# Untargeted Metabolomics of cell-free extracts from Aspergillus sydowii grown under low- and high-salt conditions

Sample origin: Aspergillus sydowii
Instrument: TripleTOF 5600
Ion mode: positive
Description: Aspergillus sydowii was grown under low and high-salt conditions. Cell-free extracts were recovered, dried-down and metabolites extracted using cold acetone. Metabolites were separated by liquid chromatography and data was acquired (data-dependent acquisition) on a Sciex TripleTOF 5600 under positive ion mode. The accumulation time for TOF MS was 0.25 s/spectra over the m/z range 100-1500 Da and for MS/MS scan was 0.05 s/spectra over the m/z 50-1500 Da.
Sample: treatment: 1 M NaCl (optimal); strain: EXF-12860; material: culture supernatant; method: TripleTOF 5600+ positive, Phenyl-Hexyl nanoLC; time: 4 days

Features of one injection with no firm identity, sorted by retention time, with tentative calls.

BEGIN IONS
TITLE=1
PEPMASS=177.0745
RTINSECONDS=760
89.0609 999 C4H9O2+ (C3H4O3 lost)
177.0764 377 precursor
61.0309 296
149.0443 191 C5H9O5+ (C2H4 lost)
133.0513 60 C5H9O4+ (C2H4O lost)
133.0152 32
END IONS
Ion C7H13O5+, likely [M+H]+ of C7H12O5; structure open. (p = 0.76)

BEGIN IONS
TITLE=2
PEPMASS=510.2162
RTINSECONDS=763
474.1926 999 C28H28NO6+ (2 H2O lost)
418.1294 670
492.1932 155
226.0027 89
492.2180 82
431.1334 56
436.1525 53
264.0520 33
510.2103 33 precursor
334.1245 30
403.1341 30
376.1154 29
349.1467 26
END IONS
Best ion formula, uncertain: C28H32NO8+. (p = 0.57)

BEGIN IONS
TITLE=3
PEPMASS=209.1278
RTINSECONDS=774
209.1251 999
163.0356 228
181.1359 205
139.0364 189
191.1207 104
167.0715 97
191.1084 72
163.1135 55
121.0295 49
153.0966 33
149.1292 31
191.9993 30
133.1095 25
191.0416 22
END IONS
No formula scored well. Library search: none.

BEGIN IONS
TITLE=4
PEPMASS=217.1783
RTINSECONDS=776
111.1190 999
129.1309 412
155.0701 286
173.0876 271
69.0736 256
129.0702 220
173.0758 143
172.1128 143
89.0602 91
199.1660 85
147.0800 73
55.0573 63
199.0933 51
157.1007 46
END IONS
Best ion formula, uncertain: C12H25O3+. This ion alone may not settle the call. Much of the strong signal is not assigned to this ion.

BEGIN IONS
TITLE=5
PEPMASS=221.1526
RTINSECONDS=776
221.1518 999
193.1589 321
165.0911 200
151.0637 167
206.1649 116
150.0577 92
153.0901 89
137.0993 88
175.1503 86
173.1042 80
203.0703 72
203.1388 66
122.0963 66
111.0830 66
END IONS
Best ion formula, uncertain: C14H21O2+.

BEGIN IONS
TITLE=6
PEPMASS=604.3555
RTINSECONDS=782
587.3278 999 C26H51O14+ (NH3 lost)
133.0861 317 C6H13O3+
587.3014 262
177.1118 183 C8H17O4+
604.3642 172
155.0695 149 C8H11O3+
216.1214 127 C10H18NO4+
89.0597 114 C4H9O2+
287.1486 112 C14H23O6+
173.0798 110 C8H13O4+
199.1001 109
349.1849 106
243.1211 98 C12H19O5+
543.2867 87
END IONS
Ion C26H54NO14+, likely [M+NH4]+ of C26H50O14; structure open. A better scan would help confirm this. (p = 0.90)

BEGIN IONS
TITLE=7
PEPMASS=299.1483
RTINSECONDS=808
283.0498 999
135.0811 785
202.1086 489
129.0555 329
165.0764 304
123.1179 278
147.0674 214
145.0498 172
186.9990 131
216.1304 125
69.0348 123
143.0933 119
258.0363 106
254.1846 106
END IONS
Best ion formula, uncertain: C15H23O6+. A better scan would help confirm this.

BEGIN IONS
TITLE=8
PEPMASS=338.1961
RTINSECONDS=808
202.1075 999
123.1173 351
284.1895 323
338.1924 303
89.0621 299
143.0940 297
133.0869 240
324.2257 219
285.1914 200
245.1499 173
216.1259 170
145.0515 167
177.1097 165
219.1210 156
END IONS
Small ions: 123.1173 C9H15+. No formula scored well. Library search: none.
